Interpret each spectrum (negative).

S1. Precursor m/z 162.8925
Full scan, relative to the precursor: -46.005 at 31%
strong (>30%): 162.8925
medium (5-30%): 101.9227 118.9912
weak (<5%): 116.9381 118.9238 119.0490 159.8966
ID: Likely inorganic or metal-containing ion. This scan alone may not settle the call. tR 19.1 min. Collision energy 21.5.

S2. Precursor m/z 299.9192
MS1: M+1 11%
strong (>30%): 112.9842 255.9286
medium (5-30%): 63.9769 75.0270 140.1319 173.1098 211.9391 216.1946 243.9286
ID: Likely inorganic or metal-containing ion. tR 19.8 min. Collision energy 21.5.

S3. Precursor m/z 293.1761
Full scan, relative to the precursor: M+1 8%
strong (>30%): 221.1542 [C14H21O2- (loss of C3H4O2)] 236.1053 [C13H16O4-•] 293.1770 [precursor]
medium (5-30%): 71.0125 112.9842 119.0329 211.7778 220.1454 260.8770 283.7315
ID: Tentative composition C17H25O4-. The call may need more than this one scan. tR 22.2 min. Collision energy 21.5.

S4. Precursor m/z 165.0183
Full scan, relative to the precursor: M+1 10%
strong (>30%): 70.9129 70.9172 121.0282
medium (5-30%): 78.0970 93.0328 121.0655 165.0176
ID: Mass differences fit CO2 to 121.0282. tR 22.2 min. Collision energy 21.5.

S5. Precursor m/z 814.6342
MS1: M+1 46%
strong (>30%): 281.2487 [C18H33O2-] 814.6346 [precursor]
medium (5-30%): 71.0236 71.0275 353.3437
ID: Likely formula C46H90NO8P ([M-H]-, ion C46H89NO8P-). Class: Glycerophospholipids. tR 22.9 min. Collision energy 21.5.

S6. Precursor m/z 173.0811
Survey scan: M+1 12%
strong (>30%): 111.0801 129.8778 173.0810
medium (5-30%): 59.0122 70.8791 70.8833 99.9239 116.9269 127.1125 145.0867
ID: Mass differences fit CO to 145.0867. tR 23.4 min. Collision energy 21.5.

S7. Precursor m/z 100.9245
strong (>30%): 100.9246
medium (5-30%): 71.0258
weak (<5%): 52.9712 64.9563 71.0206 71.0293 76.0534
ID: Likely inorganic or metal-containing ion. This scan alone may not settle the call. The spectrum may be mixed. tR 23.5 min. Collision energy 21.5.

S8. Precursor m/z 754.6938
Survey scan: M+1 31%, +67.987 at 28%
strong (>30%): 708.6887 [C45H90NO4- (loss of CH2O2)]
medium (5-30%): 71.0266 71.0305
weak (<5%): 386.3838 468.2452 480.8356
ID: Tentative composition C46H92NO6-. Class: Sphingolipids. tR 25.0 min. Collision energy 21.5.

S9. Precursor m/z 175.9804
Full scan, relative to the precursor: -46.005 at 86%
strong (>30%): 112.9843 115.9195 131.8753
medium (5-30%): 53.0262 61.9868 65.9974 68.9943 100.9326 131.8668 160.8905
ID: Likely inorganic or metal-containing ion. tR 28.2 min. Collision energy 21.5.

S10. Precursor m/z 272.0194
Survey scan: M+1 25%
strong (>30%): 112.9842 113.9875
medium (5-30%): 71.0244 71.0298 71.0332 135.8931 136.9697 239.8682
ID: Likely inorganic or metal-containing ion. tR 28.3 min. Collision energy 21.5.

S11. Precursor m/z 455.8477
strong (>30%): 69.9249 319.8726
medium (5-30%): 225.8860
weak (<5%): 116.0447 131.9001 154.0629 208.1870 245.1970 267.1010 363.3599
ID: Likely inorganic or metal-containing ion. tR 28.4 min. Collision energy 21.5.

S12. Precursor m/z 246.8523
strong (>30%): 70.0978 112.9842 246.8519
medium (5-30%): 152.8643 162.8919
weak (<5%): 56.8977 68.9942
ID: Likely inorganic or metal-containing ion. This scan alone may not settle the call. tR 29.3 min. Collision energy 21.5.

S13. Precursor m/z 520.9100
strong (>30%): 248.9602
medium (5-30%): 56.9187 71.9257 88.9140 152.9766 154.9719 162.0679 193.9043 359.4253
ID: Likely inorganic or metal-containing ion. tR 29.3 min. Collision energy 21.5.

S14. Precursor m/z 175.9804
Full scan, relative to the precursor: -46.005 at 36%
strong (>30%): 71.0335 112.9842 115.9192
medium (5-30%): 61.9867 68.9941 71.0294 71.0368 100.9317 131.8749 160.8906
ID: Likely inorganic or metal-containing ion. tR 31.8 min. Collision energy 21.5.

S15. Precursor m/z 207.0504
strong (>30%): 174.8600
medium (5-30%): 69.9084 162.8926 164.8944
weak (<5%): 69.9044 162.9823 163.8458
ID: Likely inorganic or metal-containing ion. The spectrum may be mixed. tR 32.3 min. Collision energy 21.5.

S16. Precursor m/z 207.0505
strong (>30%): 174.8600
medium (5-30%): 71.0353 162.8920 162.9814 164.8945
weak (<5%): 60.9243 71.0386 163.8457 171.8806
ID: Likely inorganic or metal-containing ion. The spectrum may be mixed. tR 35.4 min. Collision energy 21.5.

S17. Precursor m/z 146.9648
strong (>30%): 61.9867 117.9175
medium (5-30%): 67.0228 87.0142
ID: Likely inorganic or metal-containing ion. The spectrum may be mixed. tR 36.4 min. Collision energy 21.5.

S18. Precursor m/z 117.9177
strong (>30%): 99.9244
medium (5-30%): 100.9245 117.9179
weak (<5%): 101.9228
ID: Likely inorganic or metal-containing ion. This scan alone may not settle the call. The spectrum may be mixed. tR 38.4 min. Collision energy 21.5.

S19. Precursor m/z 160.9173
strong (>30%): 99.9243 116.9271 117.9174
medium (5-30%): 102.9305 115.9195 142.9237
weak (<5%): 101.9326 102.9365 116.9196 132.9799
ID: Likely inorganic or metal-containing ion. The spectrum may be mixed. tR 40.0 min. Collision energy 21.5.

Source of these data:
Organism or sample type: Solanum lycopersicum
Mass spectrometer: Thermo Q Exactive Plus Orbitrap
Extract: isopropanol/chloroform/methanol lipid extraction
Treatment: control (no waterlogging)
Method: C30 reversed phase, negative mode
Strain: Moneymaker
Material: roots
This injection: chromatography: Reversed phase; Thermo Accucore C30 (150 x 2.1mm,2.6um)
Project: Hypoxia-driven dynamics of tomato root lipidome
